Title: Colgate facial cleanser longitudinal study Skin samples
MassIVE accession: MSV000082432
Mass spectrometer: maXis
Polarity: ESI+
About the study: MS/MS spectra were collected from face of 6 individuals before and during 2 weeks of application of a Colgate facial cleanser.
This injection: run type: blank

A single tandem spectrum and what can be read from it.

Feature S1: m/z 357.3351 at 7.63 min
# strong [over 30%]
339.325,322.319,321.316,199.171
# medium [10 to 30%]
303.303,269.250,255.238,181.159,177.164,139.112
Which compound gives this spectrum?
C22H45O3+; most likely C22H44O3 as [M+H]+. No structure assigned. A better scan would help confirm this.
Assigned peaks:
139.112: C9H15O+
177.164: C13H21+ (loss of C9H24O3)
181.159: C12H21O+ (loss of C10H24O2)
303.303: C22H39+ (loss of 3 H2O)
321.316: C22H41O+ (loss of 2 H2O)
339.325: C22H43O2+ (loss of H2O)
Chance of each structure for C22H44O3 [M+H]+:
9-hydroxydocosanoic acid, CCCCCCCCCCCCCC(O)CCCCCCCC(=O)O (0.13)
14-hydroxydocosanoic acid, CCCCCCCCC(O)CCCCCCCCCCCCC(=O)O (0.04)
11-hydroxydocosanoic acid, CCCCCCCCCCCC(O)CCCCCCCCCC(=O)O (0.03)
12-hydroxydocosanoic acid, CCCCCCCCCCC(O)CCCCCCCCCCC(=O)O (in silico) (0.03)
something else (0.77)
